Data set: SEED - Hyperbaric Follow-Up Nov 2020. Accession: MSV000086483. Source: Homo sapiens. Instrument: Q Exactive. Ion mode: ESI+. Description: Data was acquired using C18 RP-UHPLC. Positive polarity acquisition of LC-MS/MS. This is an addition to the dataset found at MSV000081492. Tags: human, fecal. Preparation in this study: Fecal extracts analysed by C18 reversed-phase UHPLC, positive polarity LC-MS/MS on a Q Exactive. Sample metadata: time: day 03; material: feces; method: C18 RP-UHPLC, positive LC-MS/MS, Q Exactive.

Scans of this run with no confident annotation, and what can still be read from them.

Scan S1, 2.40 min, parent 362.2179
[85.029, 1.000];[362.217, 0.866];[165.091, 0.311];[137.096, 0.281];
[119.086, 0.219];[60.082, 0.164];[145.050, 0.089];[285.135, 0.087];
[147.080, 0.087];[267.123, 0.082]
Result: Tentatively the lipid CAR 10:1;O3 (C17H31NO7, [M+H]+). Confidence 0.65.
Fragment ions: 60.082 C3H10N+; 85.029 C4H5O2+; 119.086 C9H11+; 137.096 C9H13O+; 145.050 C6H9O4+; 147.080 C10H11O+; 165.091 C10H13O2+; 267.123 C14H19O5+; 362.217 C17H32NO7+ precursor

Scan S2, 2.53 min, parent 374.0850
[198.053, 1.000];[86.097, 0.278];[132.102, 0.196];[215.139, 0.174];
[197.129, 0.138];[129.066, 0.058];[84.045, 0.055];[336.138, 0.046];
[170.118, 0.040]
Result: Neutral losses: C6H8O6 to 198.053. By mass alone: 132.102 C6H14NO2+, 129.066 C5H9N2O2+, 84.045 C4H6NO+.

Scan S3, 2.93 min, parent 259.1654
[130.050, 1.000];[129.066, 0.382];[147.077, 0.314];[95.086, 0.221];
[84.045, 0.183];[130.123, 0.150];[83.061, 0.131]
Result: Tentatively 4-methylhexanoylglutamine, CCC(C)CCC(=O)NC(CCC(N)=O)C(=O)O or a related isomer (C12H22N2O4, [M+H]+). Likely class: Carboxylic acids and derivatives. Confidence 0.53.
Fragment ions: 83.061 C4H7N2+; 84.045 C4H6NO+; 95.086 C7H11+; 129.066 C5H9N2O2+; 130.050 C5H8NO3+; 130.123 C7H16NO+; 147.077 C5H11N2O3+
Chance of each structure for C12H22N2O4 [M+H]+: Gln-C7:0, CCCCCCC(=O)NC(CCC(N)=O)C(=O)O 0.30; 4-methylhexanoylglutamine, CCC(C)CCC(=O)NC(CCC(N)=O)C(=O)O 0.14; CC(C)CCCC(=O)NC(CCC(N)=O)C(=O)O (in silico) 0.04; other 0.52

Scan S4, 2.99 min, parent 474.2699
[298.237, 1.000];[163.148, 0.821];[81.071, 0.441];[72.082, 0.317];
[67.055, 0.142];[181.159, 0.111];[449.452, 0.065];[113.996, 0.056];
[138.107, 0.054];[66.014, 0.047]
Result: Neutral losses: C6H8O6 to 298.237. By mass alone: 163.148 C12H19+, 67.055 C5H7+.

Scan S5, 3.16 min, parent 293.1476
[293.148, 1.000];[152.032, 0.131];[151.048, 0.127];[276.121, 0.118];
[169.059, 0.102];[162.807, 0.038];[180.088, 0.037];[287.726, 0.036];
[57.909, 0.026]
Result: Tentatively the lipid FA 8:1 amide of glutamine (C13H22N2O4, [M+Na]+). Confidence 0.63.
Fragment ions: 151.048 C5H8N2NaO2+; 152.032 C5H7NNaO3+; 169.059 C5H10N2NaO3+; 276.121 C13H19NNaO4+; 293.148 C13H22N2NaO4+ precursor

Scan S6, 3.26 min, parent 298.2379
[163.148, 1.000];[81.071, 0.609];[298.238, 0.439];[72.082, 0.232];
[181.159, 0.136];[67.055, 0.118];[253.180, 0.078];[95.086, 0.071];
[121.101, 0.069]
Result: Ion C17H32NO3+, likely [M+H]+ of C17H31NO3; structure open. Confidence 0.87.
Fragment ions: 67.055 C5H7+; 72.082 C4H10N+; 81.071 C6H9+; 95.086 C7H11+; 121.101 C9H13+; 163.148 C12H19+; 181.159 C12H21O+; 253.180 C15H25O3+; 298.238 C17H32NO3+ precursor

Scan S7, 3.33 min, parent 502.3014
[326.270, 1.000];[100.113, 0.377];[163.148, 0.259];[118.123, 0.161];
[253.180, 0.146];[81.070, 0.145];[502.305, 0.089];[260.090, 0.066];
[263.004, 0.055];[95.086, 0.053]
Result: Tentative formulas, best first: C25H44NO9+ (score 0.89, explains 94%). Under C25H44NO9+: fragment formulas: 326.270 C19H36NO3+, 253.180 C15H25O3+, 163.148 C12H19+, 95.086 C7H11+, 81.070 C6H9+. Neutral losses: C6H8O6 to 326.270.

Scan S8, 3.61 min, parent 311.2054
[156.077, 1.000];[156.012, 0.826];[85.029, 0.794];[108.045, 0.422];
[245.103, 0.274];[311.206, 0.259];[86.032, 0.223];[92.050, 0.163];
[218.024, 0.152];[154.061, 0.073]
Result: By mass alone: 108.045 C6H6NO+, 92.050 C6H6N+, 85.029 C4H5O2+.

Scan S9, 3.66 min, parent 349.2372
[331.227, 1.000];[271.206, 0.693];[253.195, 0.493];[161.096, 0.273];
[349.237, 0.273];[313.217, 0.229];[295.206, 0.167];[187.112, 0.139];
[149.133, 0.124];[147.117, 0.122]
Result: [M+H]+ of C21H32O4; best candidate, uncertain: Alfadolone, CC12CC(=O)C3C(CCC4CC(O)CCC43C)C1CCC2C(=O)CO. Likely class: Steroids and steroid derivatives. Confidence 0.52.
Fragment ions: 147.117 C11H15+; 149.133 C11H17+; 161.096 C11H13O+; 187.112 C13H15O+; 253.195 C19H25+; 271.206 C19H27O+; 295.206 C21H27O+; 313.217 C21H29O2+; 331.227 C21H31O3+; 349.237 C21H33O4+ precursor
Chance of each structure for C21H32O4 [M+H]+: Alfadolone, CC12CC(=O)C3C(CCC4CC(O)CCC43C)C1CCC2C(=O)CO 0.52; CC(=O)C1(O)CCC2C3CCC4CC(O)CCC4(C)C3C(=O)CC21C 0.19; CC12CCC3C(CCC4=CC(=O)CC(O)C43C)C1CCC2C(O)CO 0.05; CC(=O)C1CCC2C3CCC4CC(O)C(O)CC4(C)C3C(=O)CC12C 0.03; other 0.21

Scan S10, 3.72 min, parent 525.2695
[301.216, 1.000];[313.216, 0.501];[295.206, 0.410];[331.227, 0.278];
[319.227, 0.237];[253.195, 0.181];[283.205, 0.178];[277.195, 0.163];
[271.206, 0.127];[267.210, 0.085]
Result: Best ion formula, uncertain: C27H41O10+. Confidence 0.65.
Fragment ions: 253.195 C19H25+; 271.206 C19H27O+; 277.195 C21H25+; 283.205 C20H27O+; 295.206 C21H27O+; 301.216 C20H29O2+; 313.216 C21H29O2+; 319.227 C20H31O3+; 331.227 C21H31O3+
Chance of each structure for C27H40O10 [M+H]+: CC12CCC(=O)CC1CCC1C2CCC2(C)C1CCC2(O)C(=O)COC1OC(C(=O)O)C(O)C(O)C1O (in silico) 0.13; other 0.87
